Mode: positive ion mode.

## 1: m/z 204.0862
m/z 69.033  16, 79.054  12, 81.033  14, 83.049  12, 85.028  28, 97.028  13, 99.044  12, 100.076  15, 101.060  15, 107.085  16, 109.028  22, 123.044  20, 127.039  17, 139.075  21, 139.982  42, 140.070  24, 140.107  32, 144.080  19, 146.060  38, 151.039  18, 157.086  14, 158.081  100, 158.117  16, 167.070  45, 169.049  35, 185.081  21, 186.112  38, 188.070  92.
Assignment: Tentative composition C8H14NO5+. A better scan would help confirm this. Retention 51 s.

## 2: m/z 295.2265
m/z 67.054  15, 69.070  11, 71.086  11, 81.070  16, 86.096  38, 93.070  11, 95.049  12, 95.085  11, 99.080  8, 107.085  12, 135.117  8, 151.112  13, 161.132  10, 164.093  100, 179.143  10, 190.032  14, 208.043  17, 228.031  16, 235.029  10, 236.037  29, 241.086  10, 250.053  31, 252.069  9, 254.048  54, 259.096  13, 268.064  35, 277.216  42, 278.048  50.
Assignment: Precursor loses H2O to 277.216. Small ions: 161.132 C12H17+, 151.112 C10H15O+, 135.117 C10H15+, 107.085 C8H11+, 99.080 C6H11O+, 95.085 C7H11+, 95.049 C6H7O+, 93.070 C7H9+, 86.096 C5H12N+, 81.070 C6H9+, 71.086 C5H11+, 69.070 C5H9+, 67.054 C5H7+. Retention 48 s.

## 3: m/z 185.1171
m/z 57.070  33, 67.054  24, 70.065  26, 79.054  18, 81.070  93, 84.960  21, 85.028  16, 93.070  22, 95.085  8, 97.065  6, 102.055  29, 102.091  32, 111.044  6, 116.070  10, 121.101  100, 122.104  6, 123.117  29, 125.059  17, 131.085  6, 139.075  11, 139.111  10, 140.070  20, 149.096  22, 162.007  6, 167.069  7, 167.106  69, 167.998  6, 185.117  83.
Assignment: Precursor loses H2O to 167.106, 2 H2O to 149.096, C2H6O to 139.075, CH2O2 + H2O to 121.101. Small ions: 140.070 C7H10NO2+, 139.111 C9H15O+, 139.075 C8H11O2+, 125.059 C7H9O2+, 123.117 C9H15+, 121.101 C9H13+, 116.070 C5H10NO2+, 111.044 C6H7O2+, 97.065 C6H9O+, 95.085 C7H11+, 93.070 C7H9+, 85.028 C4H5O2+, 81.070 C6H9+, 79.054 C6H7+, 67.054 C5H7+, 57.070 C4H9+. Retention 45 s.

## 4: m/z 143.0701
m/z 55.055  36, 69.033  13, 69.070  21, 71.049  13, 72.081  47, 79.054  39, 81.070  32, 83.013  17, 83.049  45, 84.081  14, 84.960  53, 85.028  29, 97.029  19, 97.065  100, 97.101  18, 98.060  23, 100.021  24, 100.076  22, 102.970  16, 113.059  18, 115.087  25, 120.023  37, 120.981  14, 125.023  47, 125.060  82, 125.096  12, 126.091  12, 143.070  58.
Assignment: Precursor loses H2O to 125.060, CH2O2 to 97.065, C2H4O2 to 83.049, CH2O2 + H2O to 79.054. Small ions: 125.060 C7H9O2+, 113.059 C6H9O2+, 98.060 C5H8NO+, 97.065 C6H9O+, 97.029 C5H5O2+, 85.028 C4H5O2+, 83.049 C5H7O+, 83.013 C4H3O2+, 81.070 C6H9+, 79.054 C6H7+, 71.049 C4H7O+, 69.070 C5H9+, 69.033 C4H5O+, 55.055 C4H7+. Retention 44 s.

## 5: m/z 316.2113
m/z 85.065  4 (C5H9O+), 102.091  6 (C5H12NO+), 115.039  3 (C5H7O3+), 123.117  4 (C9H15+ (C7H15NO5 lost)), 159.065  14 (C7H11O4+ (C9H19NO lost)), 176.091  19 (C7H14NO4+ (C9H16O lost)), 196.042  14, 216.123  69 (C10H18NO4+ (C6H12O lost)), 217.126  4, 242.048  17, 252.069  6, 298.075  3, 316.211  100 (C16H30NO5+ precursor).
Assignment: [M+H]+ of C16H29NO5; best candidate, uncertain: COC(=O)CCC(=O)OCCN1C(C)(C)CC(O)CC1(C)C. Confidence 0.62. Retention 43 s.
Ranked candidates for C16H29NO5 [M+H]+: COC(=O)CCC(=O)OCCN1C(C)(C)CC(O)CC1(C)C, p=0.62; C=C(CC(=O)OC)OOCCN1C(C)(C)CC(O)CC1(C)C, p=0.06; COC(=O)CCC(=O)OCCN1C(C)(C)CCC(O)C1(C)C, p=0.03; not listed, p=0.29

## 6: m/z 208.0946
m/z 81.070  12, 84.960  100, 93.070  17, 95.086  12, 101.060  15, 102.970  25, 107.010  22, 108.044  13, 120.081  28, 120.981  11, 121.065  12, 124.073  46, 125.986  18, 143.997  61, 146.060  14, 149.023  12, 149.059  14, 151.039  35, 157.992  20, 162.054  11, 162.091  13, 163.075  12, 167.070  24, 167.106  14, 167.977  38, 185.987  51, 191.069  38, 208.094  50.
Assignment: Tentative composition C9H15NNaO3+. Another ion of the same compound would help confirm this. Retention 50 s.

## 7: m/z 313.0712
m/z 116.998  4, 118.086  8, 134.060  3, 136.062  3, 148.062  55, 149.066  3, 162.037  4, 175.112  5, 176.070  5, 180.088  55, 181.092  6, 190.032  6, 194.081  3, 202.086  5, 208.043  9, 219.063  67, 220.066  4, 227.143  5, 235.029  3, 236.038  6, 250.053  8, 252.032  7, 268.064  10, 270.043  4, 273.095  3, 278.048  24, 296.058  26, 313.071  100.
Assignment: Likely formula C12H18O6S ([M+Na]+, ion C12H18NaO6S+). Retention 49 s.

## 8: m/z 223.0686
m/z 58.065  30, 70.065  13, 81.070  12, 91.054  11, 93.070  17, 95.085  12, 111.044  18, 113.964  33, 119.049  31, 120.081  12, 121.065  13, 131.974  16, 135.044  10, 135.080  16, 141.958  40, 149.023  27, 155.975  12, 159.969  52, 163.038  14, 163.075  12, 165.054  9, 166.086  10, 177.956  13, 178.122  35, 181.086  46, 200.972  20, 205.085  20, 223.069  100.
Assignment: Tentative composition C8H12N2NaO4+. Another ion of the same compound would help confirm this. Retention 46 s.

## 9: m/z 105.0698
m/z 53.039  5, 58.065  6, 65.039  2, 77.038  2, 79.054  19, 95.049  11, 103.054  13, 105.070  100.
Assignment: Composition C8H9+; not identified further. Retention 43 s.

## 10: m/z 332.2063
m/z 67.054  17 (C5H7+), 72.081  13, 79.054  28 (C6H7+), 81.033  13 (C5H5O+), 81.070  14 (C6H9+), 83.049  19 (C5H7O+), 86.096  13, 95.049  55 (C6H7O+), 95.086  20 (C7H11+), 97.028  22 (C5H5O2+), 101.059  14 (C5H9O2+), 107.049  20 (C7H7O+), 109.101  19 (C8H13+), 113.060  18 (C6H9O2+), 119.049  16 (C8H7O+), 121.028  13 (C7H5O2+), 136.062  100, 137.059  21 (C8H9O2+ (C8H21NO4 lost)), 139.039  64 (C7H7O3+ (C9H23NO3 lost)), 149.059  14 (C9H9O2+ (C7H21NO4 lost)), 151.075  13 (C9H11O2+ (C7H19NO4 lost)), 153.088  16, 165.088  13, 179.070  20 (C10H11O3+ (C6H19NO3 lost)), 181.083  13, 268.063  14, 313.214  15, 315.053  15.
Assignment: Likely formula C16H26O6 ([M+NH4]+, ion C16H30NO6+). A better scan would help confirm this. Confidence 0.73. Retention 53 s.

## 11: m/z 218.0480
m/z 55.054  11 (C4H7+ (C4H5NO4S lost)), 57.034  7 (C3H5O+ (C5H7NO3S lost)), 70.065  23 (C4H8N+ (C4H4O4S lost)), 83.049  11 (C5H7O+ (C3H5NO3S lost)), 85.028  13 (C4H5O2+ (C4H7NO2S lost)), 87.008  8 (C3H3O3+ (C5H9NOS lost)), 87.026  35 (C4H7S+ (C4H5NO4 lost)), 95.049  19 (C6H7O+ (C2H5NO3S lost)), 99.044  10 (C5H7O2+ (C3H5NO2S lost)), 101.060  52 (C5H9O2+ (C3H3NO2S lost)), 104.034  24 (C3H6NO3+ (C5H6OS lost)), 104.053  57 (C4H10NS+ (C4H2O4 lost)), 121.065  27 (C8H9O+ (H3NO3S lost)), 132.048  100 (C5H10NOS+ (C3H2O3 lost)), 135.080  8, 137.060  49 (C8H9O2+ (H3NO2S lost)), 139.075  12 (C8H11O2+ (HNO2S lost)), 156.065  48 (C7H10NO3+ (CH2OS lost)), 165.091  12, 172.042  11 (C7H10NO2S+ (CH2O2 lost)), 176.972  25, 181.086  24, 183.065  12, 183.101  8, 190.053  45 (C7H12NO3S+ (CO lost)), 194.982  11, 200.037  33 (C8H10NO3S+ (H2O lost)), 218.048  27 (C8H12NO4S+ precursor).
Assignment: Likely formula C8H11NO4S ([M+H]+, ion C8H12NO4S+). Confidence 0.73. Retention 52 s.

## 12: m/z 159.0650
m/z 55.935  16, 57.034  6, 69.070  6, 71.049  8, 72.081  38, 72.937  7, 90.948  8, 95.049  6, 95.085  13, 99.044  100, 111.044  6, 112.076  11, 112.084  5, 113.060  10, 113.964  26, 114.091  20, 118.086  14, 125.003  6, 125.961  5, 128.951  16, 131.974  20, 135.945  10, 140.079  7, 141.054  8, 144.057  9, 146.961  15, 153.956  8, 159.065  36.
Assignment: Likely formula C7H10O4 ([M+H]+, ion C7H11O4+). Retention 53 s.

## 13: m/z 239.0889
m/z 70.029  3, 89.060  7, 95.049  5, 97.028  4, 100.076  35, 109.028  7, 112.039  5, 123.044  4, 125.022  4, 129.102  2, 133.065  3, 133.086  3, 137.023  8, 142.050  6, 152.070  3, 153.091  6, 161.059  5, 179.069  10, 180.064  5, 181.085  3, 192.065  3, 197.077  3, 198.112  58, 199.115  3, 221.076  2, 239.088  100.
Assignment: Tentative composition C10H16NaO5+. Another ion of the same compound would help confirm this. Retention 47 s.

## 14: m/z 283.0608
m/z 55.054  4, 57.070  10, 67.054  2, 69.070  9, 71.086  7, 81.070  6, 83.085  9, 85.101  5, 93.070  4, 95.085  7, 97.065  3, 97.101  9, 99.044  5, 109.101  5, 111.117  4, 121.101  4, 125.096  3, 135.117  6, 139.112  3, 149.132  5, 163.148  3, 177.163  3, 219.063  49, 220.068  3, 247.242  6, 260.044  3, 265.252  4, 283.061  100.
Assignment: Small ions: 99.044 C5H7O2+, 97.065 C6H9O+, 81.070 C6H9+, 71.086 C5H11+, 69.070 C5H9+, 57.070 C4H9+, 55.054 C4H7+. Retention 54 s.

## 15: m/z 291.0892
m/z 67.054  8 (C5H7+), 77.005  50 (C2H5OS+), 79.054  18 (C6H7+), 81.070  8 (C6H9+), 83.049  8 (C5H7O+), 93.033  8 (C6H5O+ (C6H14O5S lost)), 94.041  5, 95.049  48 (C6H7O+ (C6H12O5S lost)), 95.085  9 (C7H11+ (C5H8O6S lost)), 97.028  85 (C5H5O2+ (C7H14O4S lost)), 105.070  6 (C8H9+ (C4H10O6S lost)), 107.049  23 (C7H7O+ (C5H12O5S lost)), 109.065  6 (C7H9O+ (C5H10O5S lost)), 111.044  7 (C6H7O2+ (C6H12O4S lost)), 113.060  11 (C6H9O2+ (C6H10O4S lost)), 119.049  13 (C8H7O+ (C4H12O5S lost)), 121.028  12 (C7H5O2+ (C5H14O4S lost)), 123.080  10 (C8H11O+ (C4H8O5S lost)), 125.060  5 (C7H9O2+ (C5H10O4S lost)), 133.064  5 (C9H9O+ (C3H10O5S lost)), 135.044  22 (C8H7O2+ (C4H12O4S lost)), 136.052  7, 137.060  7 (C8H9O2+ (C4H10O4S lost)), 139.039  100 (C7H7O3+ (C5H12O3S lost)), 151.075  9 (C9H11O2+ (C3H8O4S lost)), 153.054  16 (C8H9O3+ (C4H10O3S lost)), 179.070  11 (C10H11O3+ (C2H8O3S lost)), 291.089  11 (C12H19O6S+ precursor).
Assignment: Likely formula C12H18O6S ([M+H]+, ion C12H19O6S+). Confidence 0.76. Retention 45 s.

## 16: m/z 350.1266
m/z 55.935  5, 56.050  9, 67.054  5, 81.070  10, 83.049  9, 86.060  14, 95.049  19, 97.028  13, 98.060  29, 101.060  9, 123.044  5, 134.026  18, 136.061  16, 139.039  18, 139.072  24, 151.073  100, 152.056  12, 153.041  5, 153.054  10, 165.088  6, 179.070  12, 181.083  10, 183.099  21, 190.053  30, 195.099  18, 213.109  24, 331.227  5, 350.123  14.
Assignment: Small ions: 153.054 C8H9O3+, 139.039 C7H7O3+, 101.060 C5H9O2+, 98.060 C5H8NO+, 97.028 C5H5O2+, 95.049 C6H7O+, 86.060 C4H8NO+, 83.049 C5H7O+, 81.070 C6H9+, 56.050 C3H6N+. Retention 50 s.

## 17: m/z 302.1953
m/z 62.060  6 (C2H8NO+), 81.070  5 (C6H9+), 86.096  5 (C5H12N+), 102.091  100 (C5H12NO+), 123.117  27 (C9H15+ (C6H13NO5 lost)), 185.165  5, 261.075  4, 302.196  83 (C15H28NO5+ precursor).
Assignment: [M+H]+ of C15H27NO5; best candidate, uncertain: CC1(C)CC(OC(=O)CCC(=O)O)CC(C)(C)N1CCO. Confidence 0.64. Retention 45 s.
Ranked candidates for C15H27NO5 [M+H]+: CC1(C)CC(OC(=O)CCC(=O)O)CC(C)(C)N1CCO, p=0.64; CC1(C)CC(O)CC(C)(C)N1CCOC(=O)CCC(=O)O, p=0.05; CCON1C(C)(C)CC(OC(=O)CCC(=O)O)CC1(C)C, p=0.04; CC(O)N1C(C)(C)CC(OC(=O)CCC(=O)O)CC1(C)C, p=0.03; not listed, p=0.24

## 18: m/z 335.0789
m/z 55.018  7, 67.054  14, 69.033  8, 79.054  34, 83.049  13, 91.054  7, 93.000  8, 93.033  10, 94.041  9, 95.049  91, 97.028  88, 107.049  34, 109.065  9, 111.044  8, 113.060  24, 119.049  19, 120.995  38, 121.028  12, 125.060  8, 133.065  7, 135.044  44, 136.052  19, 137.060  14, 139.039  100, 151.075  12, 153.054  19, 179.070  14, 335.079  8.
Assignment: Tentative formulas, best first: C13H19O8S+ (score 0.88, explains 100%); C16H16ClN2O4+ (score 0.10, explains 94%). If right, neutral C13H18O8S, [M+H]+. Assuming C13H19O8S+: fragments: 179.070 C10H11O3+, 153.054 C8H9O3+, 151.075 C9H11O2+, 139.039 C7H7O3+, 137.060 C8H9O2+, 135.044 C8H7O2+, 133.065 C9H9O+, 125.060 C7H9O2+, 121.028 C7H5O2+, 120.995 C3H5O3S+, 119.049 C8H7O+, 113.060 C6H9O2+, 111.044 C6H7O2+, 109.065 C7H9O+, 107.049 C7H7O+, 97.028 C5H5O2+, 95.049 C6H7O+, 93.033 C6H5O+, 93.000 C2H5O2S+, 91.054 C7H7+, 83.049 C5H7O+, 79.054 C6H7+, 69.033 C4H5O+, 67.054 C5H7+, 55.018 C3H3O+. Retention 47 s.

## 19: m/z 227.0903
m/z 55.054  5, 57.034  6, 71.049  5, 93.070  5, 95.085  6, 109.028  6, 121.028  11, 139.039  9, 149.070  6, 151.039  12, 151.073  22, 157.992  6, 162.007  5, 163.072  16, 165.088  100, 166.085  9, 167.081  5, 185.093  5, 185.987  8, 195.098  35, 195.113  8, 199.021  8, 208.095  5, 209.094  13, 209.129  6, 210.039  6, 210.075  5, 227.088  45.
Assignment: Tentative composition C11H15O5+. A better scan would help confirm this. Much of the strong signal is not assigned to this ion. Retention 43 s.

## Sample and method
Organism or sample type: Alternaria
MS platform: Q Exactive
Time: 3 weeks
Method: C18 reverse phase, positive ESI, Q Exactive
Extract: ethyl acetate
Material: fungal culture extract
Title: Chemical and Genetic Fungal Diversity
